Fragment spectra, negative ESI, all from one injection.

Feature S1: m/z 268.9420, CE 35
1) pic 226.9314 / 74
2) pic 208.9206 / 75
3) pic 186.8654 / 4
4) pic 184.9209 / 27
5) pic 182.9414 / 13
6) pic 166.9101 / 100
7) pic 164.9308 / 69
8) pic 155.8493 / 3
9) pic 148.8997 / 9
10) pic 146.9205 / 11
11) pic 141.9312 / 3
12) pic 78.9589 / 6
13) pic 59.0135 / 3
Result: Reads as inorganic or metal-containing ion. (p = 0.80). tR 10.6 min.

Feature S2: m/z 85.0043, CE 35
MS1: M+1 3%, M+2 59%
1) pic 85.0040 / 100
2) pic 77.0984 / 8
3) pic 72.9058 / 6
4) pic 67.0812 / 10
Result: Ion formula probably C2HN2O2-. tR 10.7 min.

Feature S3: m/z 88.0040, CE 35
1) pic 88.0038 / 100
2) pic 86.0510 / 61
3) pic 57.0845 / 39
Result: Composition C2H2NO3-; not identified further. A better scan would help confirm this. tR 10.6 min.

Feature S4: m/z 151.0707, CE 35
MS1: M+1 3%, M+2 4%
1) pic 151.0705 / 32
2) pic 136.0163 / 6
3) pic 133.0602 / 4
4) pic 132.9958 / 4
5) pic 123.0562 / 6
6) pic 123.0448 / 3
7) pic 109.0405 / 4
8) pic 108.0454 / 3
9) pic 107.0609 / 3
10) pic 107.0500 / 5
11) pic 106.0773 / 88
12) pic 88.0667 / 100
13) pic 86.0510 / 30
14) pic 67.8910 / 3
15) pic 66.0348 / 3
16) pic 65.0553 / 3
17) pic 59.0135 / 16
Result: Small ions: 59.0135 C2H3O2-. No formula scored well. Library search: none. tR 10.7 min.

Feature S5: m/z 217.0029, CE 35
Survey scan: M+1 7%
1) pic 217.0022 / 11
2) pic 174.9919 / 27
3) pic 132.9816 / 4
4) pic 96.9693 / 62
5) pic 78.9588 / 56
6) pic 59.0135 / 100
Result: Mass differences fit C2H2O to 174.9919. Small ions: 59.0135 C2H3O2-. Formula candidates: C4H11O6P2- 0.43. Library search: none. tR 10.7 min.

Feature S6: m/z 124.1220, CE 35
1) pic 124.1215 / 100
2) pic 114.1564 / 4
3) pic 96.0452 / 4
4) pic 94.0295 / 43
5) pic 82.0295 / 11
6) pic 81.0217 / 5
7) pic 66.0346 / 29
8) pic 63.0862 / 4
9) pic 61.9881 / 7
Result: No formula scored well. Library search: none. The spectrum may be mixed. tR 10.7 min.

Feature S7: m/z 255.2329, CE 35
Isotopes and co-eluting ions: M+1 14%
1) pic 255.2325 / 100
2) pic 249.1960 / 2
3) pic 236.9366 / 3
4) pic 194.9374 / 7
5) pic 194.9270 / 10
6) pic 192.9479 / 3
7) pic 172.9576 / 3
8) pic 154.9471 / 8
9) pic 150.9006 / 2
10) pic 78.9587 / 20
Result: Composition C16H31O2-; not identified further. tR 10.7 min.

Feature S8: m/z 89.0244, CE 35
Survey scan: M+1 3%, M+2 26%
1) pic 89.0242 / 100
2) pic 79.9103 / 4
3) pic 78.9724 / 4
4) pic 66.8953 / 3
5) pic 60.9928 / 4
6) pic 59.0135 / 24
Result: Likely formula C3H6O3 ([M-H]-, ion C3H5O3-). (p = 0.84). tR 10.7 min.
Peaks: m/z 59.0135 C2H3O2- loss of CH2O; m/z 60.9928 CHO3- loss of C2H4; m/z 89.0242 C3H5O3- precursor
Structure candidates for C3H6O3 [M-H]-, most likely first: 3-hydroxypropionic acid, O=C(O)CCO 0.30; Methoxyacetic acid, COCC(=O)O 0.09; oxetane-2,2-diol, OC1(O)CCO1 0.09; other 0.52

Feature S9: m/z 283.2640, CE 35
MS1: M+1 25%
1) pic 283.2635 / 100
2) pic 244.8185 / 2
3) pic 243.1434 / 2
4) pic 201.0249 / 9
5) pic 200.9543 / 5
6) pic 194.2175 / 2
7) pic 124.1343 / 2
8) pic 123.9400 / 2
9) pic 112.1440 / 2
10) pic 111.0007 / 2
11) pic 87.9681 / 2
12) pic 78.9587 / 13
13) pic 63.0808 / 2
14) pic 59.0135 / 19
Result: [M-H]- of C18H36O2; a weak lead is stearic acid, CCCCCCCCCCCCCCCCCC(=O)O or something close to it. tR 10.7 min.

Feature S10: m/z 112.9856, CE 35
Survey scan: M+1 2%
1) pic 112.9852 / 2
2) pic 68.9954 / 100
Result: [M-H]- of C2HF3O2, probably Trifluoroacetic acid, O=C(O)C(F)(F)F. A better scan would help confirm this. (p = 0.77). tR 10.6 min.
Peaks: m/z 68.9954 CF3- loss of CO2; m/z 112.9852 C2F3O2- precursor
Structure candidates for C2HF3O2 [M-H]-, most likely first: Trifluoroacetic acid, O=C(O)C(F)(F)F 0.77; other 0.23

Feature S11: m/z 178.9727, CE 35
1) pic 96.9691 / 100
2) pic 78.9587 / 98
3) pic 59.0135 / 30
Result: Probably not a sample metabolite as such: salt cluster ion, C2H5O6PNa-. (p = 0.96). tR 10.6 min.

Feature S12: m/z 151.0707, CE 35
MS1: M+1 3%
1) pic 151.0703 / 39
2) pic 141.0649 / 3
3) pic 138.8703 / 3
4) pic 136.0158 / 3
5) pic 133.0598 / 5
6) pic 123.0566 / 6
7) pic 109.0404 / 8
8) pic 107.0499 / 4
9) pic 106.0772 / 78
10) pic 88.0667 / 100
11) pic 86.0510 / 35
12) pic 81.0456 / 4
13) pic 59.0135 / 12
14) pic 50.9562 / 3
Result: Small ions: 59.0135 C2H3O2-. No formula scored well. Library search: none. tR 10.6 min.

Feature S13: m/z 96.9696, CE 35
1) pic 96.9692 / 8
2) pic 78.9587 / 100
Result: Ion formula probably CH2ClO3-. Another ion of the same compound would help confirm this. (p = 0.73). tR 10.6 min.
Peaks: m/z 78.9587 CClO2- loss of H2O; m/z 96.9692 CH2ClO3- precursor

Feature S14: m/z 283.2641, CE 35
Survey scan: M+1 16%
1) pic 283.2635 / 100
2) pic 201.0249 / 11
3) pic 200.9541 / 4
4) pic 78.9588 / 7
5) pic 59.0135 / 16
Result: Composition C18H35O2-; not identified further. tR 10.6 min.

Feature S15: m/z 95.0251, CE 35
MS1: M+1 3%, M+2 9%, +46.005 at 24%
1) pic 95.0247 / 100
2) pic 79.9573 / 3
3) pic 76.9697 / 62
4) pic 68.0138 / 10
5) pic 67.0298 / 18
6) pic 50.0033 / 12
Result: Likely formula C4H4N2O ([M-H]-, ion C4H3N2O-). tR 10.6 min.

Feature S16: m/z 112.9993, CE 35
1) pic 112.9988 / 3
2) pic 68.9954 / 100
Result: Ion formula probably C3HN2O3-. A better scan would help confirm this. Much of the strong signal is not assigned to this ion. The spectrum may be mixed. tR 10.6 min.

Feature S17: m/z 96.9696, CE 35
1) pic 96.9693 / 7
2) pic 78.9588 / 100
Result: Ion formula probably CH2ClO3-. Another ion of the same compound would help confirm this. (p = 0.73). tR 10.7 min.
Peaks: m/z 78.9588 CClO2- loss of H2O; m/z 96.9693 CH2ClO3- precursor

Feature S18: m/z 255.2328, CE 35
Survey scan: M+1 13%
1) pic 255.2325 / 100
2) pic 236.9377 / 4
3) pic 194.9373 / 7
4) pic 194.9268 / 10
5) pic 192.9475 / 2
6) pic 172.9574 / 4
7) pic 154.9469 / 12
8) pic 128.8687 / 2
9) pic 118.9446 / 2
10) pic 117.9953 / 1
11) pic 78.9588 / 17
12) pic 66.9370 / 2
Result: Composition C16H31O2-; not identified further. tR 10.6 min.

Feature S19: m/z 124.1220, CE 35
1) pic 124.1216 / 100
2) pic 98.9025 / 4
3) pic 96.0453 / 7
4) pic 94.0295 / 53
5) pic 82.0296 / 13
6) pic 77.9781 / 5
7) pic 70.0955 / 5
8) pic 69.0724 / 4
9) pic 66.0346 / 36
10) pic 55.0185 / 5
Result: No formula scored well. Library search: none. The spectrum may be mixed. tR 10.6 min.

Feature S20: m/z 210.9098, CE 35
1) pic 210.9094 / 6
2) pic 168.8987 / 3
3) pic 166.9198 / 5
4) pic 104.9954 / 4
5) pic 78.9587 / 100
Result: Reads as inorganic or metal-containing ion. (p = 0.80). tR 10.6 min.

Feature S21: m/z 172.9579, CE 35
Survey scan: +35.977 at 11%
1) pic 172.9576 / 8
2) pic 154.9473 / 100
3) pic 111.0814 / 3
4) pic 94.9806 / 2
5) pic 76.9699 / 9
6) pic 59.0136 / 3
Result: Reads as inorganic or metal-containing ion. (p = 0.80). tR 10.7 min.

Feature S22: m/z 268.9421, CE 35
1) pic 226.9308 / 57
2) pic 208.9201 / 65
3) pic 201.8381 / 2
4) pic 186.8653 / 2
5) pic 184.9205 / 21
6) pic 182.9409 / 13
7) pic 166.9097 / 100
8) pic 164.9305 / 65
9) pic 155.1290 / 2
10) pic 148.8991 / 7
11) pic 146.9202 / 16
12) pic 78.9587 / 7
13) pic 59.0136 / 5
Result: Reads as inorganic or metal-containing ion. (p = 0.80). tR 10.7 min.

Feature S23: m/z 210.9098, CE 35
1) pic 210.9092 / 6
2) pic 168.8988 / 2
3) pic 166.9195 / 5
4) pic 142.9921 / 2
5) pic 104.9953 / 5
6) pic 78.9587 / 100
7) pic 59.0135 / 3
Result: Reads as inorganic or metal-containing ion. (p = 0.80). tR 10.7 min.

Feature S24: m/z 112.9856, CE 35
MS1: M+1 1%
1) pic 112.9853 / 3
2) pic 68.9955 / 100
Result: [M-H]- of C2HF3O2, probably Trifluoroacetic acid, O=C(O)C(F)(F)F. Likely class: Carboxylic acids and derivatives. A better scan would help confirm this. (p = 0.77). tR 10.7 min.
Peaks: m/z 68.9955 CF3- loss of CO2; m/z 112.9853 C2F3O2- precursor
Structure candidates for C2HF3O2 [M-H]-, most likely first: Trifluoroacetic acid, O=C(O)C(F)(F)F 0.77; other 0.23

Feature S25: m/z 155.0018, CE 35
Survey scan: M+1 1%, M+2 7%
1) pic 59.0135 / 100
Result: Ion formula probably C3H7O5S-. The call may need more than this one scan. (p = 0.84). tR 10.7 min.
Peaks: m/z 59.0135 C2H3O2- loss of CH4O3S
Structure candidates for C3H8O5S [M-H]-, most likely first: LLQ, O=S(=O)(O)CC(O)CO 0.45; 2,2-dihydroxypropane-1-sulfonic acid, CC(O)(O)CS(=O)(=O)O 0.03; other 0.52

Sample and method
Source: Homo sapiens
Mass spectrometer: Thermo Orbitrap Fusion Lumos Tribrid
Sample metadata: material: pre-infusion CD19 CAR-T cells; clinical group: leukemia; method: HILIC negative mode; outcome: Short term responders; sample source: CAR-T cells
Title: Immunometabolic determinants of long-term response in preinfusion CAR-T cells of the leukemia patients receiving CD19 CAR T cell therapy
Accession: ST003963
